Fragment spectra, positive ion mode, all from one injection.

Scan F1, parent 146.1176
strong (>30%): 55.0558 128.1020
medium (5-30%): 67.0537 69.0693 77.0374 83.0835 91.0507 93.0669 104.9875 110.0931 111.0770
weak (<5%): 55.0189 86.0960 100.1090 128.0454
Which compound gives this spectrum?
By mass alone: 69.0693 C5H9+. Formula: undetermined. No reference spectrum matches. RT = 0.3 min

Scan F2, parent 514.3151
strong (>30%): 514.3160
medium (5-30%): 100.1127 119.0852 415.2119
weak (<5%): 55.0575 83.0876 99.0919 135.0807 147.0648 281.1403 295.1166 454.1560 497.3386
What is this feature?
Candidate ion formulas, none certain: C30H44NO6+ (score 0.66, explains 75%). If C30H44NO6+: fragments: 415.2119 C24H31O6+, 135.0807 C9H11O+, 119.0852 C9H11+, 100.1127 C6H14N+. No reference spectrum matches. RT = 0.5 min

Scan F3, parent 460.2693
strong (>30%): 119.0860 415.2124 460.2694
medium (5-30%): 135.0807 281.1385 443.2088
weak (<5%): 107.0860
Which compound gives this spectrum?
Ion formula probably C26H38NO6+. RT = 0.7 min.
Peak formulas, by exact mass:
  119.0860 C9H11+
  135.0807 C9H11O+
  281.1385 C15H21O5+
  415.2124 C24H31O6+ (loss of C2H7N)
  460.2694 precursor

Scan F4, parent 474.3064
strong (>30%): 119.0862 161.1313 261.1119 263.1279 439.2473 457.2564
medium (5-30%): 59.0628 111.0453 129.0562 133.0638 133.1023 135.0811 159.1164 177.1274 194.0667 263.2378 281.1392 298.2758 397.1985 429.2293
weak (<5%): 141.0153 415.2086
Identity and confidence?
Mass differences fit C6H8O6 to 298.2758. By mass alone: 159.1164 C12H15+, 135.0811 C9H11O+, 119.0862 C9H11+. Formula: undetermined. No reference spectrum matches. RT = 0.9 min

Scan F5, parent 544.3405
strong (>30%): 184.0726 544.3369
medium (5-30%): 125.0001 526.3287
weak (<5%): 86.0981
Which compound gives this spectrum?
Tentatively the lipid LPC 20:4 (C28H50NO7P, [M+H]+). RT = 1.2 min.
Peak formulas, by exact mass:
  125.0001 C2H6O4P+
  184.0726 C5H15NO4P+
  526.3287 C28H49NO6P+ (loss of H2O)
  544.3369 precursor

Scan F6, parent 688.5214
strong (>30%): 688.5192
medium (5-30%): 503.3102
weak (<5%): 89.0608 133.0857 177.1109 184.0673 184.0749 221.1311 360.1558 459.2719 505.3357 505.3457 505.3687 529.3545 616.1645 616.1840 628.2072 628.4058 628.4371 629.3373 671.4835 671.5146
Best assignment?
Composition C34H74NO12+; not identified further. A better scan would help confirm this. RT = 1.6 min

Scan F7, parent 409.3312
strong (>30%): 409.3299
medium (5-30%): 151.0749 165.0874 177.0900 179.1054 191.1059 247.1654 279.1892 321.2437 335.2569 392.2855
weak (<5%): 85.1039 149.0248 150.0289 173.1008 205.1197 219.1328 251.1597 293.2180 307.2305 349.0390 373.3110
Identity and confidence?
Ion formula probably C25H45O4+. RT = 2.0 min

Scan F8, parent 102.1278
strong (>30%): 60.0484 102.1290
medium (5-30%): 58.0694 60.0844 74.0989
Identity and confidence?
Ion formula probably C6H16N+. RT = 2.3 min

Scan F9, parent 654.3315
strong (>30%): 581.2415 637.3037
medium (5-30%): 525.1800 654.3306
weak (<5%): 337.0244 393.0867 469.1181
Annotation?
[M+NH4]+ of C33H50O8P2; best candidate, uncertain: CC(C)(C)c1ccc(OP2(=O)OCC3(CO2)COP(=O)(Oc2ccc(C(C)(C)C)cc2C(C)(C)C)OC3)c(C(C)(C)C)c1. RT = 2.6 min.
Peak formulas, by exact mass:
  393.0867 C15H23O8P2+
  525.1800 C25H35O8P2+
  581.2415 C29H43O8P2+ (loss of C4H11N)
  637.3037 C33H51O8P2+ (loss of NH3)
  654.3306 precursor
Chance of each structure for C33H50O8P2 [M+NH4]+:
  CC(C)(C)c1ccc(OP2(=O)OCC3(CO2)COP(=O)(Oc2ccc(C(C)(C)C)cc2C(C)(C)C)OC3)c(C(C)(C)C)c1: 0.63
  not listed: 0.37

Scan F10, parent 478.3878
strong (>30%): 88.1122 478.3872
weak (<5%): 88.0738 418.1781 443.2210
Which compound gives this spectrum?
By mass alone: 88.1122 C5H14N+. Candidate ion formulas, none certain: C29H52NO4+ (score 0.29, explains 44%). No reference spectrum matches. RT = 2.8 min

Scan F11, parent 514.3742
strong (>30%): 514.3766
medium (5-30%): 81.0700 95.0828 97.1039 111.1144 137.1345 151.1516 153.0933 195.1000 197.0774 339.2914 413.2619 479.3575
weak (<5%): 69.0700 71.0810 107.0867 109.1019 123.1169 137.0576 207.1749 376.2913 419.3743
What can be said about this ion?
Ion formula probably C28H52NO7+. RT = 3.1 min

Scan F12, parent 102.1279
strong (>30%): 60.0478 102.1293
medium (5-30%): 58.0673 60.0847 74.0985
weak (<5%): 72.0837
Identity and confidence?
Ion formula probably C6H16N+. RT = 3.3 min

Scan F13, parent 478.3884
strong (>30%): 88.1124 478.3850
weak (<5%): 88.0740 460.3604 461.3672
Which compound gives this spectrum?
By mass alone: 88.1124 C5H14N+. Candidate ion formulas, none certain: C29H52NO4+ (score 0.66, explains 44%). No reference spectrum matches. RT = 3.3 min

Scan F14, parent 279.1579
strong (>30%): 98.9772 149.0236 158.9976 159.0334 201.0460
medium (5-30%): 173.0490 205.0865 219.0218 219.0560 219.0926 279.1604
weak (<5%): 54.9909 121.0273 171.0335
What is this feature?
Probably not a sample metabolite as such: calcium adduct ion, CaC10H27N2O4+. RT = 3.3 min

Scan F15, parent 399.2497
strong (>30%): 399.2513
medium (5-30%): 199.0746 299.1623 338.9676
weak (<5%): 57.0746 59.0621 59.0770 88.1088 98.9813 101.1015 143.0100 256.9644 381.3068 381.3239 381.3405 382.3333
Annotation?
[M+H]+ of C18H39O7P, probably Tri(butoxyethyl)phosphate, CCCCOCCOP(=O)(OCCOCCCC)OCCOCCCC. RT = 3.4 min

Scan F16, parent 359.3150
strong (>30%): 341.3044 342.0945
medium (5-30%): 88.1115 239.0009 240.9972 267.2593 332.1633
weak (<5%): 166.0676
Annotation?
Ion formula probably C21H43O4+. RT = 3.5 min

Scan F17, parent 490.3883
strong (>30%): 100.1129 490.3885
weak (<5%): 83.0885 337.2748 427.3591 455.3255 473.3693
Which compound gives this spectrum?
C30H52NO4+; most likely C30H51NO4 as [M+H]+. No structure assigned. RT = 3.5 min.
Peak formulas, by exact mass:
  100.1129 C6H14N+
  337.2748 C21H37O3+
  427.3591 C29H47O2+ (loss of CH5NO2)
  490.3885 precursor

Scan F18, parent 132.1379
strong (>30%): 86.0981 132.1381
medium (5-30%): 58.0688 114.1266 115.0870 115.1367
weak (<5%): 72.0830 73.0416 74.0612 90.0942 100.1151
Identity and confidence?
Ion formula probably C7H18NO+. The call may need more than this one scan. RT = 3.6 min

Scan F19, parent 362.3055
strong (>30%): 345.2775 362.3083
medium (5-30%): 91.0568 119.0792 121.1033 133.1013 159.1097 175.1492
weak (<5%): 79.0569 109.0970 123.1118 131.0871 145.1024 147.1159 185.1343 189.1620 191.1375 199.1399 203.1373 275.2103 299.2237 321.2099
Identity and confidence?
Candidate ion formulas, none certain: C23H40NO2+ (score 0.64, explains 31%). If right, neutral C23H39NO2, [M+H]+. If C23H40NO2+: fragment formulas: 345.2775 C23H37O2+, 175.1492 C13H19+, 133.1013 C10H13+. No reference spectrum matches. RT = 4.1 min

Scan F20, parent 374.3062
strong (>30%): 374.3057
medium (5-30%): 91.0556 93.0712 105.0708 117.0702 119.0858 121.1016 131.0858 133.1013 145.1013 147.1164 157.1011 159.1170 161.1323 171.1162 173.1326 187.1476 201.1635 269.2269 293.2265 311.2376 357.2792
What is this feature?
Ion formula probably C24H40NO2+. RT = 4.3 min.
Peak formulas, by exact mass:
  105.0708 C8H9+
  117.0702 C9H9+
  119.0858 C9H11+
  121.1016 C9H13+
  131.0858 C10H11+
  133.1013 C10H13+
  145.1013 C11H13+
  147.1164 C11H15+
  157.1011 C12H13+
  159.1170 C12H15+
  161.1323 C12H17+
  171.1162 C13H15+
  173.1326 C13H17+
  187.1476 C14H19+
  201.1635 C15H21+
  269.2269 C20H29+
  293.2265 C22H29+ (loss of C2H11NO2)
  311.2376 C22H31O+ (loss of C2H9NO)
  357.2792 C24H37O2+ (loss of NH3)
  374.3057 precursor

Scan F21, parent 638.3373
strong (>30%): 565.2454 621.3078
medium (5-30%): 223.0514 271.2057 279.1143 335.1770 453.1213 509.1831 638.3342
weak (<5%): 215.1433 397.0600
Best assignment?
Ion formula probably C33H54NO7P2+. RT = 4.7 min.
Peak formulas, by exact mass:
  215.1433 C15H19O+
  223.0514 C11H12O3P+
  271.2057 C19H27O+
  279.1143 C15H20O3P+
  335.1770 C19H28O3P+
  453.1213 C21H27O7P2+
  509.1831 C25H35O7P2+
  565.2454 C29H43O7P2+ (loss of C4H11N)
  621.3078 C33H51O7P2+ (loss of NH3)
  638.3342 precursor
Chance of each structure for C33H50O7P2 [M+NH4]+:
  CC(C)(C)c1ccc(OP2OCC3(CO2)COP(=O)(Oc2ccc(C(C)(C)C)cc2C(C)(C)C)OC3)c(C(C)(C)C)c1: 0.39
  not listed: 0.61

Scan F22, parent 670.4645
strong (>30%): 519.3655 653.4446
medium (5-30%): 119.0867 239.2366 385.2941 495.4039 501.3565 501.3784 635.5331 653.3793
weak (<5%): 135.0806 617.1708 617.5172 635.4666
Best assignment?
Ion formula probably C40H64NO7+. RT = 5.1 min.
Peak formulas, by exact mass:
  135.0806 C9H11O+
  239.2366 C16H31O+
  385.2941 C22H41O5+
  495.4039 C30H55O5+
  501.3565 C31H49O5+
  501.3784 C28H53O7+
  519.3655 C31H51O6+
  653.4446 C40H61O7+ (loss of NH3)

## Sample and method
Species: Mus musculus
Study design: Mice fed a 5% ethanol diet for 10 days were injected with adenovirus expressing shRNA against Bmal1 or a control shRNA (Lacz) to test how Bmal1 knockdown affects liver metabolism. Liver tissue from each group was pooled. Pooled plasma, lipid standards and pooled experiment samples served as QC and standards.
Run details: method: positive mode; genotype: Bmal1 knockdown (shBmal1 adenovirus); treatment: 5% ethanol diet, 10 days; material: liver tissue (pooled)
Title: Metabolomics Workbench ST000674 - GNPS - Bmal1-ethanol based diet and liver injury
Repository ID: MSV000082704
